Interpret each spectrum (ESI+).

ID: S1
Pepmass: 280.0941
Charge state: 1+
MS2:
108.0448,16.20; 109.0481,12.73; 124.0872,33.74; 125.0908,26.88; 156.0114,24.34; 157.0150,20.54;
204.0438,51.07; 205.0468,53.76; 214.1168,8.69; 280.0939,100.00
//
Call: Fragments with one fitting formula: 124.0872 C6H10N3+, 108.0448 C6H6NO+. Retention time: 4.1 min.

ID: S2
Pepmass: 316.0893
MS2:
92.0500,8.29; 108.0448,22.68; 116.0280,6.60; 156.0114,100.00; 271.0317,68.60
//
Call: Neutral losses: C2H7N to 271.0317. Fragments with one fitting formula: 108.0448 C6H6NO+, 92.0500 C6H6N+. Retention time: 4.1 min.

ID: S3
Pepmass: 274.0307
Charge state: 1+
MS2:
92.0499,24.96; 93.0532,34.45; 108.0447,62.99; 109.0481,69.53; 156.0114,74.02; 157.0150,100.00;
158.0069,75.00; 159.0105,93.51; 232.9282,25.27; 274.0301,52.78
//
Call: Fragments with one fitting formula: 108.0447 C6H6NO+, 92.0499 C6H6N+. Retention time: 4.1 min.

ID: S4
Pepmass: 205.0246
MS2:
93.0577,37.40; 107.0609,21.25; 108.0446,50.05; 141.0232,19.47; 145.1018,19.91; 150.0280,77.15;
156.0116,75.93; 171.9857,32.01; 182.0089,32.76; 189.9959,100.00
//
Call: Not annotated. Retention time: 4.2 min.

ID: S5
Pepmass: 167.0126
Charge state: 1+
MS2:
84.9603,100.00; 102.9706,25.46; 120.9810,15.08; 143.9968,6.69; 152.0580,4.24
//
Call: Likely inorganic or metal-containing ion. Confidence 0.80. Retention time: 4.2 min.

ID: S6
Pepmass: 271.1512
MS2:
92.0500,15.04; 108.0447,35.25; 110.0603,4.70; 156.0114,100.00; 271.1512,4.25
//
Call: Tentative composition C12H24NaO5+. Another ion of the same compound would help confirm this. Much of the strong signal is not assigned to this ion. Retention time: 4.3 min.

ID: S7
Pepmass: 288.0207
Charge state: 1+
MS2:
92.0500,16.60 C6H6N+; 93.0533,16.94; 108.0448,40.97 C6H6NO+; 109.0481,42.77; 110.0604,5.76 C6H8NO+; 156.0114,82.52 C6H6NO2S+;
157.0149,100.00; 158.0066,10.56; 159.0102,12.34 C4H5N3O2S+•; 288.0204,35.08 C10H11ClN3O3S+ (precursor)
//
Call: Ion formula C10H11ClN3O3S+; adduct and structure open. Confidence 0.94. Retention time: 4.7 min.

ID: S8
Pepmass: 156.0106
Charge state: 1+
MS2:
80.0501,5.10 C5H6N+; 92.0500,68.75 C6H6N+; 108.0447,100.00 C6H6NO+; 110.0604,42.63; 114.0554,5.49; 156.0117,9.84 C6H6NO2S+ (precursor)
//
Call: Ion C6H6NO2S+, likely [M+H]+ of C6H5NO2S; structure open. Confidence 0.85. Retention time: 4.8 min.

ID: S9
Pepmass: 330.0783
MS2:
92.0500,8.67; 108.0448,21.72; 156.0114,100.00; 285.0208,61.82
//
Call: Neutral losses: C2H7N to 285.0208. Fragments with one fitting formula: 108.0448 C6H6NO+, 92.0500 C6H6N+. Retention time: 4.8 min.

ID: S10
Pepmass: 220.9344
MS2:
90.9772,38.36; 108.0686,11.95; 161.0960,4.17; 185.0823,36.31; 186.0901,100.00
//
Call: Likely inorganic or metal-containing ion. A better scan would help confirm this. Confidence 0.78. Retention time: 4.8 min.

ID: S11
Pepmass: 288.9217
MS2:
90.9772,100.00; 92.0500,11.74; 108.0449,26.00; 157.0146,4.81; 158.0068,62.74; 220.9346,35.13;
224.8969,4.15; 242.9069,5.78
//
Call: Not annotated. Retention time: 4.9 min.

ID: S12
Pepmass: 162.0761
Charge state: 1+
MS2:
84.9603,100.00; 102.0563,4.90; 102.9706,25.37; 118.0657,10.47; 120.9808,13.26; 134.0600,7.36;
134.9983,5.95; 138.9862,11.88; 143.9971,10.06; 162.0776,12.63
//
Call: Tentative composition C6H12NO4+. The call may need more than this one scan. Much of the strong signal is not assigned to this ion. Retention time: 6.1 min.

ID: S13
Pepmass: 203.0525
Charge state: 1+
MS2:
82.9453,2.04; 86.0969,4.28; 97.0109,2.84 C5H5S+; 109.0110,5.27 C6H5S+; 125.0057,28.93 C6H5OS+; 185.0420,4.26 C12H9S+;
186.0497,44.19 C12H10S+•; 203.0522,100.00 C12H11OS+ (precursor)
//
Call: [M+H]+ of C12H10OS; best candidate, uncertain: Diphenylsulfoxide, [O-][S+](c1ccccc1)c1ccccc1. Confidence 0.64. Retention time: 7.0 min.
Ranked candidates for C12H10OS [M+H]+: 0.64 Diphenylsulfoxide, [O-][S+](c1ccccc1)c1ccccc1 | 0.36 something else

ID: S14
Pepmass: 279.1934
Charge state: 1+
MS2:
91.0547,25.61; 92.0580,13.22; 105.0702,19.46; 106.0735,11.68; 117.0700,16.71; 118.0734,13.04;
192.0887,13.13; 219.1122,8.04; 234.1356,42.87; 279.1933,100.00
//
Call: Tentative composition C20H24N+. What was isolated is the M+1 isotope of that ion. Retention time: 7.4 min.

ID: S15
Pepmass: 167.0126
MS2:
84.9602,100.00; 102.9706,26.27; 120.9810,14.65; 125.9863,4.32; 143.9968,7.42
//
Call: Likely inorganic or metal-containing ion. Confidence 0.80. Retention time: 7.4 min.

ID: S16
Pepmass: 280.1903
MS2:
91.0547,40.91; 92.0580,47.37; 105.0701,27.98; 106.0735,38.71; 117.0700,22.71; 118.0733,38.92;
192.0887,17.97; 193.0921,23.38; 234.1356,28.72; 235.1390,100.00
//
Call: Fragments with one fitting formula: 117.0700 C9H9+, 105.0701 C8H9+, 91.0547 C7H7+. Retention time: 7.5 min.

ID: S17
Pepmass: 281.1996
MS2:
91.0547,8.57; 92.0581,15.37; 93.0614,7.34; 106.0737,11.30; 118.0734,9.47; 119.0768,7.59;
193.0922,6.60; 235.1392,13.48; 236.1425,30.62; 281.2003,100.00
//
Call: Neutral losses: C2H7N to 236.1425. Fragments with one fitting formula: 91.0547 C7H7+. Retention time: 7.5 min.

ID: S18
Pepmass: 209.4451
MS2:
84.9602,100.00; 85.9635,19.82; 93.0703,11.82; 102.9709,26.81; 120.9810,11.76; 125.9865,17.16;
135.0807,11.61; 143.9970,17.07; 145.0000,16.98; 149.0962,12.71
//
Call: No confident match or formula. Retention time: 7.5 min.

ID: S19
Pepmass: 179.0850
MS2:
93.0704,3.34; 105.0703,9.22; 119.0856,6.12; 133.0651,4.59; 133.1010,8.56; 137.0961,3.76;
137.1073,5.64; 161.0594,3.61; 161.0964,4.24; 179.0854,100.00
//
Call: Fragments with one fitting formula: 105.0703 C8H9+. Retention time: 7.5 min.

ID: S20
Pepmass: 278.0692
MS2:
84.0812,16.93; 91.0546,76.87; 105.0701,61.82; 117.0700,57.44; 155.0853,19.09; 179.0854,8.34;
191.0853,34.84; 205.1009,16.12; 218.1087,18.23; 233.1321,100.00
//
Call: Fragments with one fitting formula: 117.0700 C9H9+, 105.0701 C8H9+, 91.0546 C7H7+, 84.0812 C5H10N+. Retention time: 7.5 min.

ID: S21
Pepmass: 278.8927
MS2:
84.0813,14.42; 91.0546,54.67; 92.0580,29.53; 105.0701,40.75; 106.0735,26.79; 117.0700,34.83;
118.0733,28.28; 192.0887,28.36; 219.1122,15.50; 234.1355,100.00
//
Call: Not annotated. Retention time: 7.5 min.

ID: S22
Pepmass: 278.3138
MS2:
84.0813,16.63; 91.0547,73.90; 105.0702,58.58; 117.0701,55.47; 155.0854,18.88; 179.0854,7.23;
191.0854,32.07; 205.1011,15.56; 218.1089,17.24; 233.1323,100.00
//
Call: No annotation. Retention time: 7.5 min.

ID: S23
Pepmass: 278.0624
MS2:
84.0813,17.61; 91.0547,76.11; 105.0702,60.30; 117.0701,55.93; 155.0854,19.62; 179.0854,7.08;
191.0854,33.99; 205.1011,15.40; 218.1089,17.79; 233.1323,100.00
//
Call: Fragments with one fitting formula: 91.0547 C7H7+, 84.0813 C5H10N+. Retention time: 7.5 min.

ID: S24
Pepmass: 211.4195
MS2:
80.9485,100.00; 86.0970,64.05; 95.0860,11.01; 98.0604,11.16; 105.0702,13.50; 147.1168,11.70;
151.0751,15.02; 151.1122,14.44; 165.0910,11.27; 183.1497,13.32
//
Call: Not annotated. Retention time: 7.5 min.

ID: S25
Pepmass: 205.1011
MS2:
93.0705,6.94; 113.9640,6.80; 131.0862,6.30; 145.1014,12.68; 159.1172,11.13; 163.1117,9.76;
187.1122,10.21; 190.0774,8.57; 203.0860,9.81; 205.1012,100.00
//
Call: Tentative composition C16H13+. Retention time: 7.5 min.

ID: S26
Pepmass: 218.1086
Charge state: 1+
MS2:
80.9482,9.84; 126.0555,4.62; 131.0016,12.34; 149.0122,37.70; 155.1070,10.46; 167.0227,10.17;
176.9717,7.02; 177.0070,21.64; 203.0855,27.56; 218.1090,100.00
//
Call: Fragments with one fitting formula: 155.1070 C9H15O2+. Retention time: 7.5 min.

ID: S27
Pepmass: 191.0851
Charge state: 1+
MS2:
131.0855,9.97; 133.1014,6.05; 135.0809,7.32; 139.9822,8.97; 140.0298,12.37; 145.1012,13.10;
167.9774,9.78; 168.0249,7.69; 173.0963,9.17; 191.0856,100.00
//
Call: Ion formula C15H11+; adduct and structure open. Possibly formed in the source. Retention time: 7.7 min.

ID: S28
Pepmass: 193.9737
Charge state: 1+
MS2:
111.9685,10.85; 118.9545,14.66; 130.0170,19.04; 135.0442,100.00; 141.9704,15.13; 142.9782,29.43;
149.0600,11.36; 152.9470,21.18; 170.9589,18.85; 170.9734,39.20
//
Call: Likely inorganic or metal-containing ion. Confidence 0.80. Retention time: 7.8 min.

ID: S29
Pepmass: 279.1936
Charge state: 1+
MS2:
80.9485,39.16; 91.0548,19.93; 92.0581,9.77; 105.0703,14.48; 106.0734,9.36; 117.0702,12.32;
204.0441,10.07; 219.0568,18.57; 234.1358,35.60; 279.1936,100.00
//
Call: Neutral losses: C2H7N to 234.1358. Retention time: 8.0 min.

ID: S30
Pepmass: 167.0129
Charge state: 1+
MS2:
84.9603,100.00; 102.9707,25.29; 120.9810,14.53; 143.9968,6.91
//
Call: Likely inorganic or metal-containing ion. Confidence 0.80. Retention time: 8.3 min.

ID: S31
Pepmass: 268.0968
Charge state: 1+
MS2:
90.9770,3.42; 136.0618,8.53; 172.9775,0.98; 177.2294,0.97; 184.1119,6.46 C13H14N+; 212.1069,19.49 C14H14NO+;
219.1806,0.94; 227.1745,1.11; 240.1029,1.59 C15H14NO2+; 268.0968,100.00 C16H14NO3+ (precursor)
//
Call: Ion formula C16H14NO3+; adduct and structure open. A better scan would help confirm this. Confidence 0.96. Retention time: 9.0 min.
Ranked candidates: 0.30 Coumarin 343, O=C(O)c1cc2cc3c4c(c2oc1=O)CCCN4CCC3 as [M+H-H2O]+ | 0.03 Cc1cc(=O)oc2c1c(=O)n1c3c(cccc23)CCC1 as [M+H]+ | 0.67 something else

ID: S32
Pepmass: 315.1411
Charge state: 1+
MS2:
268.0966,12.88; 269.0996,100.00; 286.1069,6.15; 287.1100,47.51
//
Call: Candidate ion formulas, none certain: C19H23O2S+ (score 0.35, explains 66%); C13H24NaO7+ (score 0.34, explains 76%). Neutral losses: C2H4 to 287.1100, C2H6O to 269.0996. Retention time: 9.4 min.

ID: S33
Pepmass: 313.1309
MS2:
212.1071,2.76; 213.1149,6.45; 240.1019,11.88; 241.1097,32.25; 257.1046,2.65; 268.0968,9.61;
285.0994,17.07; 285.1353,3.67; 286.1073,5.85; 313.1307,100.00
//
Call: Candidate ion formulas, none certain: C14H22N2O4P+ (score 0.10, explains 84%). Neutral losses: C2H4 to 285.0994. Retention time: 9.4 min.

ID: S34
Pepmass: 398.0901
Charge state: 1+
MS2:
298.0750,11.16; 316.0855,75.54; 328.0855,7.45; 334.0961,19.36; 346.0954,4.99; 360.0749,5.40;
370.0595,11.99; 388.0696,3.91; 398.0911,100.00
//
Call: Candidate ion formulas, none certain: C17H20NO8S+ (score 0.81, explains 87%); C20H17ClN3O4+ (score 0.16, explains 87%). Assuming C17H20NO8S+: fragments: 370.0595 C15H16NO8S+, 360.0749 C14H18NO8S+, 328.0855 C14H18NO6S+, 316.0855 C13H18NO6S+, 298.0750 C13H16NO5S+. Neutral losses: C2H4 to 370.0595. Retention time: 9.4 min.

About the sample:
MS platform: Q Exactive
Run details: run type: pooled QC; method: positive mode
Data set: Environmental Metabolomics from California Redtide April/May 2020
